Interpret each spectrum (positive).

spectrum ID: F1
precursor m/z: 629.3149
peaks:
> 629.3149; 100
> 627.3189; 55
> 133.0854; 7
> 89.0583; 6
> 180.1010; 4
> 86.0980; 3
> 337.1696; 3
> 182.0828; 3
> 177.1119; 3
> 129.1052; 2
Best ion formula, uncertain: C26H54KO14+. This ion alone may not settle the call. RT 3.5 min.

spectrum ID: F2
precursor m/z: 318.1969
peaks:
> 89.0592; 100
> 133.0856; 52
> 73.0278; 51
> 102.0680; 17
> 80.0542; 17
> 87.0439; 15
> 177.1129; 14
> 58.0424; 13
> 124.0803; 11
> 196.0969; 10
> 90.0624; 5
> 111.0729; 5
By mass alone: 89.0592 C4H9O2+, 87.0439 C4H7O2+, 73.0278 C3H5O2+. Often a marker: 89.0592 (polyethylene glycol unit); isomers are possible. RT 3.5 min.

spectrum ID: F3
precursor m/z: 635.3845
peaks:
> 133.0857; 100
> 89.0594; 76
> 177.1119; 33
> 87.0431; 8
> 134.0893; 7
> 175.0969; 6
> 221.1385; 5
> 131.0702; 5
[M+H]+ of C28H58O15, probably HO-PEG14-OH, OCCOCCOCCOCCOCCOCCOCCOCCOCCOCCOCCOCCOCCOCCO. Estimated probability 0.82. RT 3.5 min.
Ranked candidates for C28H58O15 [M+H]+: HO-PEG14-OH, OCCOCCOCCOCCOCCOCCOCCOCCOCCOCCOCCOCCOCCOCCO 82%; not listed 18%
Peaks: m/z 87.0431 C4H7O2+; m/z 89.0594 C4H9O2+; m/z 131.0702 C6H11O3+; m/z 133.0857 C6H13O3+; m/z 175.0969 C8H15O4+; m/z 177.1119 C8H17O4+; m/z 221.1385 C10H21O5+

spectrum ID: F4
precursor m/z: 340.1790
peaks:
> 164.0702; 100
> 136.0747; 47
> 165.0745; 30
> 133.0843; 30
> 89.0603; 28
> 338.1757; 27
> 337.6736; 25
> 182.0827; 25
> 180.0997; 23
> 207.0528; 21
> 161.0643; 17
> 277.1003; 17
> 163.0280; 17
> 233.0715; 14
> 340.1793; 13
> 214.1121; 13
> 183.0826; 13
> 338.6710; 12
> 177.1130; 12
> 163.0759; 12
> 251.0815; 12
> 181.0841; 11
By mass alone: 89.0603 C4H9O2+. Often a marker: 89.0603 (polyethylene glycol unit); isomers are possible. RT 3.5 min.

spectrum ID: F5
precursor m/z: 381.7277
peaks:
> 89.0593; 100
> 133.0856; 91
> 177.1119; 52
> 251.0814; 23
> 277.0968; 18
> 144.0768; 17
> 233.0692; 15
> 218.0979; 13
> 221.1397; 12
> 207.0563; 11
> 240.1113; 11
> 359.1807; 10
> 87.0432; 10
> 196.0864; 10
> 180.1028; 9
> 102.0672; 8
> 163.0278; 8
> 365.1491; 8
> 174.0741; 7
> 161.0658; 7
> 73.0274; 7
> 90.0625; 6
By mass alone: 133.0856 C6H13O3+, 89.0593 C4H9O2+, 87.0432 C4H7O2+. Often a marker: 133.0856 (polyethylene glycol unit), 89.0593 (polyethylene glycol unit); isomers are possible. RT 3.6 min.

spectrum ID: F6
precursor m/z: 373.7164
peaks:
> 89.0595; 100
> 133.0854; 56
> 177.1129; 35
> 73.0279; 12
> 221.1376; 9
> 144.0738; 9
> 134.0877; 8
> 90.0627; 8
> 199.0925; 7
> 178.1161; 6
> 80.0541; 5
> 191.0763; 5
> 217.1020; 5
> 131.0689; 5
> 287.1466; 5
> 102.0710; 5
By mass alone: 89.0595 C4H9O2+, 73.0279 C3H5O2+. Often a marker: 89.0595 (polyethylene glycol unit); isomers are possible. RT 3.6 min.

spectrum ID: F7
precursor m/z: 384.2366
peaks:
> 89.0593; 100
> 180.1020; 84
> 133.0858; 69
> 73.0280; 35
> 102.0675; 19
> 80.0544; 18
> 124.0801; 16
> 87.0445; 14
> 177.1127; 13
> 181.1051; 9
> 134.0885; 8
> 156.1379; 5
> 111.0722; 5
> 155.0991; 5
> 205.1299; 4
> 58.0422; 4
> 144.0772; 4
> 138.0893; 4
By mass alone: 133.0858 C6H13O3+, 89.0593 C4H9O2+, 87.0445 C4H7O2+, 73.0280 C3H5O2+. Often a marker: 133.0858 (polyethylene glycol unit), 89.0593 (polyethylene glycol unit); isomers are possible. Tentative formulas, best first: C20H34NO6+ (69% of fragment height). RT 3.7 min.

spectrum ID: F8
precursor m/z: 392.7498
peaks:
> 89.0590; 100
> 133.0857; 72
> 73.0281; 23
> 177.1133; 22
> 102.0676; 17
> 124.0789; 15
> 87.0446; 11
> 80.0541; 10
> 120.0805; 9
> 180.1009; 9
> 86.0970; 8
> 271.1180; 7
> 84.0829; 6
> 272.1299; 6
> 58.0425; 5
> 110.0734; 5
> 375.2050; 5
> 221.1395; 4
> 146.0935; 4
By mass alone: 133.0857 C6H13O3+, 120.0805 C8H10N+, 89.0590 C4H9O2+, 87.0446 C4H7O2+, 86.0970 C5H12N+, 73.0281 C3H5O2+. Often a marker: 133.0857 (polyethylene glycol unit), 89.0590 (polyethylene glycol unit); isomers are possible. RT 3.7 min.

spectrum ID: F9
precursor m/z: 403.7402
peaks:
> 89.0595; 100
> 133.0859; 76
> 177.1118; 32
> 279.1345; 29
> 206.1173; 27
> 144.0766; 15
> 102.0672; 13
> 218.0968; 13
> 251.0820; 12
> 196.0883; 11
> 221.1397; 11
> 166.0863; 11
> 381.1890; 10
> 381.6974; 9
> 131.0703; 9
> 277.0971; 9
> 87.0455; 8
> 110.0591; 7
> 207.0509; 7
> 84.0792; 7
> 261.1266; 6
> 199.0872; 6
By mass alone: 144.0766 C5H10N3O2+, 133.0859 C6H13O3+, 131.0703 C6H11O3+, 89.0595 C4H9O2+. Often a marker: 133.0859 (polyethylene glycol unit), 89.0595 (polyethylene glycol unit); isomers are possible. RT 3.7 min.

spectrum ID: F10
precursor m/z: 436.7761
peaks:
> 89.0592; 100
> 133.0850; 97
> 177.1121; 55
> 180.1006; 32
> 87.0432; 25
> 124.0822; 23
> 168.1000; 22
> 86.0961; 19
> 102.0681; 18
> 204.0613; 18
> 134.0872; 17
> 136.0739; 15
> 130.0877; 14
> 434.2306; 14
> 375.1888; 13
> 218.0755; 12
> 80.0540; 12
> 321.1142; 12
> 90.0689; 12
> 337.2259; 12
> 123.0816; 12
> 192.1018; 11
By mass alone: 89.0592 C4H9O2+, 87.0432 C4H7O2+, 86.0961 C5H12N+. Often a marker: 89.0592 (polyethylene glycol unit), 86.0961 (leucine or isoleucine immonium); isomers are possible. RT 3.8 min.

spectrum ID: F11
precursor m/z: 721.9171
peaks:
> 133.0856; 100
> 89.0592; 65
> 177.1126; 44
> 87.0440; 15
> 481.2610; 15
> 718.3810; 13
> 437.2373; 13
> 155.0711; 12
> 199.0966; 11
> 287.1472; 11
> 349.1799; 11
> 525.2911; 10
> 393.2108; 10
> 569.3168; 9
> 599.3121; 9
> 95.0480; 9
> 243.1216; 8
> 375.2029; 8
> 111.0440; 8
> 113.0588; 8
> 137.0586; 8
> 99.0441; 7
By mass alone: 133.0856 C6H13O3+, 111.0440 C6H7O2+, 99.0441 C5H7O2+, 89.0592 C4H9O2+, 87.0440 C4H7O2+. Often a marker: 133.0856 (polyethylene glycol unit), 89.0592 (polyethylene glycol unit); isomers are possible. RT 4.1 min.

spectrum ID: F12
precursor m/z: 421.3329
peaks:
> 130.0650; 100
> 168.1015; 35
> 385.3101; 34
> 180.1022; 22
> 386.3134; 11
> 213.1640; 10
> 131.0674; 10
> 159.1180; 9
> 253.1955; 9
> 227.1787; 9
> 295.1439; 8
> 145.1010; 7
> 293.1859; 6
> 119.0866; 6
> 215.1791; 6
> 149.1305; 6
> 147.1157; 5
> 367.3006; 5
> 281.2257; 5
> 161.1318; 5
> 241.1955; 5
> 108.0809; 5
Best ion formula, uncertain: C26H45O4+. This ion alone may not settle the call. Much of the strong signal is not assigned to this ion. RT 5.1 min.

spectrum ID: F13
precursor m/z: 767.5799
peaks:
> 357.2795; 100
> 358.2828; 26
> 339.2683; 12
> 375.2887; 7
[M+H]+ of C48H78O7; a weak lead is CC(CCC(=O)OC1CCC2(C)C(CCC3C2CC(O)C2(C)C(C(C)CCC(=O)O)CCC32)C1)C1CCC2C3CCC4CC(O)CCC4(C)C3CC(O)C12C or something close to it. Estimated probability 0.52. RT 5.6 min.
Ranked candidates for C48H78O7 [M+H]+: CC(CCC(=O)OC1CCC2(C)C(C1)CC(O)C1C2CCC2(C)C(C(C)CCC(=O)O)CCC12)C1CCC2C3C(O)CC4CC(O)CCC4(C)C3CCC12C 12%; CC(CCC(=O)OC1CCC2(C)C(CCC3C2CC(O)C2(C)C(C(C)CCC(=O)O)CCC32)C1)C1CCC2C3CCC4CC(O)CCC4(C)C3CC(O)C12C 8%; CC(CCC(=O)O)C1CCC2C3C(O)CC4CC(OC(=O)CCC(C)C5CCC6C7CCC8CC(O)CCC8(C)C7CC(O)C56C)CCC4(C)C3CCC12C 3%; CC(CCC(=O)OC1CCC2(C)C(C1)CC(O)C1C2CCC2(C)C(C(C)CCC(=O)O)CCC12)C1CCC2C3CC(O)C4CC(O)CCC4(C)C3CCC12C 3%; CC(CCC(=O)OC1CC2CC(O)CCC2(C)C2CCC3(C)C(C(C)CCC(=O)O)CCC3C12)C1CCC2C3C(O)CC4CC(O)CCC4(C)C3CCC12C 3%; not listed 71%
Peaks: m/z 339.2683 C24H35O+; m/z 357.2795 C24H37O2+; m/z 375.2887 C24H39O3+

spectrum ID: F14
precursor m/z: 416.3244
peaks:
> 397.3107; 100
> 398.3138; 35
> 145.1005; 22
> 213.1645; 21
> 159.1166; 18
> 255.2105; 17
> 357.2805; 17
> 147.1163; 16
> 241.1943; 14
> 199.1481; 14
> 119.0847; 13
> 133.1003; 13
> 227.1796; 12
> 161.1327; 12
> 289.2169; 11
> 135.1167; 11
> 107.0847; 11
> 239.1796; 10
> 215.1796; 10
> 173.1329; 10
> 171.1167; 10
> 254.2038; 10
The ion is C27H43O3+. The selected precursor is its M+1 isotope peak. Estimated probability 0.94. RT 6.1 min.

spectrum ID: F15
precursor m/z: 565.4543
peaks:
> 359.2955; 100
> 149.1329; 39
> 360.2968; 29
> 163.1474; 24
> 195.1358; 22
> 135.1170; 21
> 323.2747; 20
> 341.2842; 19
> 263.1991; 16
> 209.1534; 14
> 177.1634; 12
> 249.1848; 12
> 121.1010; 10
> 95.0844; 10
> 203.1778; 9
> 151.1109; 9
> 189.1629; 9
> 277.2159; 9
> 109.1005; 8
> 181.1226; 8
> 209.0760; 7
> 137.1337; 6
By mass alone: 163.1474 C12H19+, 149.1329 C11H17+, 135.1170 C10H15+, 121.1010 C9H13+, 109.1005 C8H13+. RT 7.0 min.

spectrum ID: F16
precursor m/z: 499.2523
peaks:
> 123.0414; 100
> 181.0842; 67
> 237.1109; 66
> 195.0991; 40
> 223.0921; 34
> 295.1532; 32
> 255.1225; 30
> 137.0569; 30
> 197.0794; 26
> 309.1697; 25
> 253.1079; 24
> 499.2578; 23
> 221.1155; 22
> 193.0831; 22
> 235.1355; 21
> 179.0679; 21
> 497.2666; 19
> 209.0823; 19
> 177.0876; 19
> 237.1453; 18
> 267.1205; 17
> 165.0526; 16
Not annotated. RT 10.9 min.

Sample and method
Sample origin: Homo sapiens
Instrument: maXis
Preparation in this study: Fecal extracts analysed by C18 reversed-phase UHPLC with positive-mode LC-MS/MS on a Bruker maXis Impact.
Treatment: baseline before ketone supplementation
Time: baseline
Method: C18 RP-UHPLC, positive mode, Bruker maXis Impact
Material: feces
Project: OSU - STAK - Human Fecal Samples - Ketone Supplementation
Keywords: fecal, ketone, human
